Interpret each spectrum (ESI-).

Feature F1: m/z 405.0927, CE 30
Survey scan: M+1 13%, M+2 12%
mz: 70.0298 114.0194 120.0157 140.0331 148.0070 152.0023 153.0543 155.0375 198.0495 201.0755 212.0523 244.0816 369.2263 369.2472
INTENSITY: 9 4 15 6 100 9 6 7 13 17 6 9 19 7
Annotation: Small ions: 70.0298 C3H4NO-. No formula scored well. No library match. Observed at 179 s.

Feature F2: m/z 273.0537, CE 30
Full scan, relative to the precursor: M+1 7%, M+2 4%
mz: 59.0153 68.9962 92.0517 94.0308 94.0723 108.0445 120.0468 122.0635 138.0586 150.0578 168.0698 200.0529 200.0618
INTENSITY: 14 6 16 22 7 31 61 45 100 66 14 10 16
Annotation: Tentative formulas, best first: C10H13N2O5S- (90% of fragment height). Top candidate: [M-H]- of C10H14N2O5S. If C10H13N2O5S-: main product ions: 108.0445 C6H6NO-, 94.0308 C5H4NO-, 92.0517 C6H6N-, 68.9962 C3HO2-, 59.0153 C2H3O2-. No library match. Observed at 184 s.

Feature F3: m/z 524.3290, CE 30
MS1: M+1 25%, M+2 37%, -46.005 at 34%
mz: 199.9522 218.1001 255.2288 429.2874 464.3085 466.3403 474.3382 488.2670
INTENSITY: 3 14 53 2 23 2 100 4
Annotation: Composition C25H51NO8P-; not identified further. This ion alone may not settle the call. Observed at 179 s.

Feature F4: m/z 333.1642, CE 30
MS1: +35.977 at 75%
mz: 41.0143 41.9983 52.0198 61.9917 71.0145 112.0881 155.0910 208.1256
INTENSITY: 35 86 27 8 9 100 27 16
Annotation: Small ions: 71.0145 C3H3O2-, 52.0198 C3H2N-. Tentative formulas, best first: C18H25N2O2S- (94% of fragment height). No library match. Observed at 184 s.

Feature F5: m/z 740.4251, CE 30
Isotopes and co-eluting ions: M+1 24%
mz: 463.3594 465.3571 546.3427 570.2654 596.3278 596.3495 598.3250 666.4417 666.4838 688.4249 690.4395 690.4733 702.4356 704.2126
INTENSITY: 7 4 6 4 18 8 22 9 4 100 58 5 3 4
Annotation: Tentative formulas, best first: C35H68NO11P2- (85% of fragment height). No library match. Observed at 174 s.

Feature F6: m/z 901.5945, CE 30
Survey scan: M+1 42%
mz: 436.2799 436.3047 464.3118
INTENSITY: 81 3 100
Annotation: A weak lead: LPE O-17:1, C22H46NO6P, [2M-H]-. This ion alone may not settle the call. Observed at 181 s.

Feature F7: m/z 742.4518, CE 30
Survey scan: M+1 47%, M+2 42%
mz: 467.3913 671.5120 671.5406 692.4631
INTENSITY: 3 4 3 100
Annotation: A weak lead: LPC 32:6, C40H70NO7P, [M+Cl]-. Observed at 175 s.

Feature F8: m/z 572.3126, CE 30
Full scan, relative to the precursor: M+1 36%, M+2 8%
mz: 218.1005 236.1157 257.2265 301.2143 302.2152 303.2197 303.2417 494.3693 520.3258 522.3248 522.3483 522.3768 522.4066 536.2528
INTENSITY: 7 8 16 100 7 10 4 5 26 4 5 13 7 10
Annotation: Tentative formulas, best first: C25H51NO11P- (67% of fragment height). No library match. Observed at 175 s.

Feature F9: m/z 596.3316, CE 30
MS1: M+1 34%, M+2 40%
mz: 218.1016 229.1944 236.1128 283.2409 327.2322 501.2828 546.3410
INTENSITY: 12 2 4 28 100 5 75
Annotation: Tentatively LDGCC 22:6, CCC=CCC=CCC=CCC=CCC=CCC=CCCC(=O)OCC(O)COC(OCC[N+](C)(C)C)C(=O)[O-] or a related isomer (C32H51NO7, [M+Cl]-). Observed at 174 s.
Fragment ions: m/z 327.2322 C22H31O2-; m/z 283.2409 C21H31-; m/z 236.1128 C9H18NO6-; m/z 218.1016 C9H16NO5-

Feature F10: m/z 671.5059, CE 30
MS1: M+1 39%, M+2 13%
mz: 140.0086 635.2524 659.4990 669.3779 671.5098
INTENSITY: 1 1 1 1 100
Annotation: Best ion formula, uncertain: C37H72N2O6P-. This scan alone may not settle the call. Observed at 175 s.

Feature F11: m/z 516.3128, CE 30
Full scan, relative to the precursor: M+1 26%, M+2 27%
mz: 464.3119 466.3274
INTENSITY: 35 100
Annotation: Best ion formula, uncertain: C24H50ClNO6P-. The selected precursor is its M+2 isotope peak. Observed at 180 s.

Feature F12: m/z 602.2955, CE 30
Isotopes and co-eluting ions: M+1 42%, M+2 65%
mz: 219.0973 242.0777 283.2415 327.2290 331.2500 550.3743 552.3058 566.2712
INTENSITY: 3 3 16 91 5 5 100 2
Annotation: A weak lead: LPC 22:6, C30H50NO7P, [M+Cl]-. Observed at 175 s.
Fragment ions: m/z 283.2415 C21H31-

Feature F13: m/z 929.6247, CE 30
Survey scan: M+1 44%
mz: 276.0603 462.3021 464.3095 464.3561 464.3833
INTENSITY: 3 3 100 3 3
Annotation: Best ion formula, uncertain: C46H95N2O12P2-. Class: Glycerophospholipids. This ion alone may not settle the call. Observed at 178 s.

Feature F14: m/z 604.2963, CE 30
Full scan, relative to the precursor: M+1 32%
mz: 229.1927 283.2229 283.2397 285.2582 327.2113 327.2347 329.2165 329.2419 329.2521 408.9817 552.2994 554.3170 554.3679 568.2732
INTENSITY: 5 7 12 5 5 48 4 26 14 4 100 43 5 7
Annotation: Best ion formula, uncertain: C30H50ClNO7P-. The selected precursor is its M+2 isotope peak. Observed at 175 s.

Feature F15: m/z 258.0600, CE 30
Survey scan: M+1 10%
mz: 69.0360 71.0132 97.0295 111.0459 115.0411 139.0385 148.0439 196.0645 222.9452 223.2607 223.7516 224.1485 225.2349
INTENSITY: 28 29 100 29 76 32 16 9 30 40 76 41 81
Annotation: Ion C10H12NO7-, likely [M-H]- of C10H13NO7; structure open. This scan alone may not settle the call. Observed at 183 s.
Fragment ions: m/z 139.0385 C7H7O3-; m/z 115.0411 C5H7O3-; m/z 111.0459 C6H7O2-; m/z 97.0295 C5H5O2-; m/z 71.0132 C3H3O2-; m/z 69.0360 C4H5O-

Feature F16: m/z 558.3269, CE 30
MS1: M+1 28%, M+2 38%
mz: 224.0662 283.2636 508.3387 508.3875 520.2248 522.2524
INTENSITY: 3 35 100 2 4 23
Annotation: A weak lead: LPC 18:0, C26H54NO7P, [M+Cl]-. Observed at 173 s.
Fragment ions: m/z 283.2636 C18H35O2-

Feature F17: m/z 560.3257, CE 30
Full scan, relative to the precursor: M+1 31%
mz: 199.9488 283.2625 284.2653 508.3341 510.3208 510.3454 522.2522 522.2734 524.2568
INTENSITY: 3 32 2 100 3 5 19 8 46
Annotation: Best ion formula, uncertain: C26H54ClNO7P-. The selected precursor is its M+2 isotope peak. Observed at 173 s.

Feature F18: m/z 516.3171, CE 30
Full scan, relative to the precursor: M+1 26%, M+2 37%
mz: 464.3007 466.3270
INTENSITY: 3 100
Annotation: Tentative formulas, best first: C24H52ClNO6P- (93% of fragment height). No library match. Observed at 181 s.

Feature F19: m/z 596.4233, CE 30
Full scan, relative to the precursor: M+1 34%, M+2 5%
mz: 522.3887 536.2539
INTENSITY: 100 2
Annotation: Best ion formula, uncertain: C30H63NO8P-. Observed at 183 s.
Fragment ions: m/z 522.3887 C27H57NO6P- loss of C3H6O2
Structure candidates for C28H60NO6P [M+CH3COO]-, most likely first: CCCCCCCCCCCCCCCCCCOCC(COP(=O)([O-])OCC[N+](C)(C)C)OCC, p=23%; CC(C)CCCC(C)CCCC(C)CCCC(C)CCC(OP(=O)([O-])OCC[N+](C)(C)C)C(O)CO, p=8%; not listed, p=69%

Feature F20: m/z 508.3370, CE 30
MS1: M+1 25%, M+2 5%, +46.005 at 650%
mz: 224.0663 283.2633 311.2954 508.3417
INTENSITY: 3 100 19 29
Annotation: A weak lead: LPE 20:0, C25H52NO7P, [M-H]-. Observed at 185 s.
Fragment ions: m/z 508.3417 C25H51NO7P- (precursor); m/z 311.2954 C20H39O2-; m/z 283.2633 C18H35O2-

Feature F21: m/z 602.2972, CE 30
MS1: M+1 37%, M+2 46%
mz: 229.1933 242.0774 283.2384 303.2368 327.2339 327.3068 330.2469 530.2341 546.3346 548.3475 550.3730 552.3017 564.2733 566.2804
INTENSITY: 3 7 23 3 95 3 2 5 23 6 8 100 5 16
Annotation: Best ion formula, uncertain: C30H50ClNO7P-. Observed at 174 s.

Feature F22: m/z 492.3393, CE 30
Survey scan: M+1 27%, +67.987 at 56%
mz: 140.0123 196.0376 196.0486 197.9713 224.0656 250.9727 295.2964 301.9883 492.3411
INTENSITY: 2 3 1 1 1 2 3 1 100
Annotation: Composition C25H51NO6P-; not identified further. This scan alone may not settle the call. Observed at 175 s.

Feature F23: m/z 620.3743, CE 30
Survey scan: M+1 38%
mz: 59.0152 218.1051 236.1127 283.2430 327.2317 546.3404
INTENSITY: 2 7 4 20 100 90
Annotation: Tentative formulas, best first: C34H54NO9- (97% of fragment height). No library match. Observed at 174 s.

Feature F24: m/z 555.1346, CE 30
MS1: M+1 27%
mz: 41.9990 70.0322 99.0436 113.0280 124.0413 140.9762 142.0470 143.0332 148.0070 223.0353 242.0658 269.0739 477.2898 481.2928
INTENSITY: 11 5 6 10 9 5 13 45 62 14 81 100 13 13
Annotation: No formula scored well. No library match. Observed at 173 s.

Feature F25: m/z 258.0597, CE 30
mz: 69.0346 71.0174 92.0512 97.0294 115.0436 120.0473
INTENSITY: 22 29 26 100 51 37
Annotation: Composition C10H12NO7-; not identified further. This scan alone may not settle the call. The spectrum may be mixed. Observed at 171 s.
Fragment ions: m/z 97.0294 C5H5O2-; m/z 92.0512 C6H6N-; m/z 69.0346 C4H5O-

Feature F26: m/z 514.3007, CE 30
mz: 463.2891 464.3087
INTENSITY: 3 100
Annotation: Ion C24H50ClNO6P-, likely [M+Cl]- of C24H50NO6P; structure open. Observed at 176 s.

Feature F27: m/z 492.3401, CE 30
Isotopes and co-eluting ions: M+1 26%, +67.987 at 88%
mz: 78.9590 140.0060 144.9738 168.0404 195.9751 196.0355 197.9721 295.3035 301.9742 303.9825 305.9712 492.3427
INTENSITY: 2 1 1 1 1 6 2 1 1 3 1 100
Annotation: Composition C25H51NO6P-; not identified further. This scan alone may not settle the call. Observed at 174 s.

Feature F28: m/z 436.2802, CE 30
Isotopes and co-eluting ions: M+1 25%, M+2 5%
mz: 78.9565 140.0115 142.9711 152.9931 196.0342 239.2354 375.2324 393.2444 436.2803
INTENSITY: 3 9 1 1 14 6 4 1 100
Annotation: Composition C21H43NO6P-; not identified further. Observed at 172 s.
Fragment ions: m/z 436.2803 C21H43NO6P- (precursor); m/z 393.2444 C19H38O6P- loss of C2H5N; m/z 375.2324 C19H36O5P- loss of C2H7NO; m/z 239.2354 C16H31O-; m/z 140.0115 C2H7NO4P-

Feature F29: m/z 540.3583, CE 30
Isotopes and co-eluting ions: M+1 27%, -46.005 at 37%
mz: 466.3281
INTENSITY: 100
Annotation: Best ion formula, uncertain: C26H55NO8P-. Observed at 184 s.
Fragment ions: m/z 466.3281 C23H49NO6P- loss of C3H6O2

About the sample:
Instrument: ABI Sciex 6600 TripleTOF
Run type: pooled QC
Method: HILIC, negative mode
Sample: chromatography: HILIC; ACQUITY UPLC BEH Amide (100 x 2.1mm,1.7um); sample source: holobiont; material: Holobiont
Project: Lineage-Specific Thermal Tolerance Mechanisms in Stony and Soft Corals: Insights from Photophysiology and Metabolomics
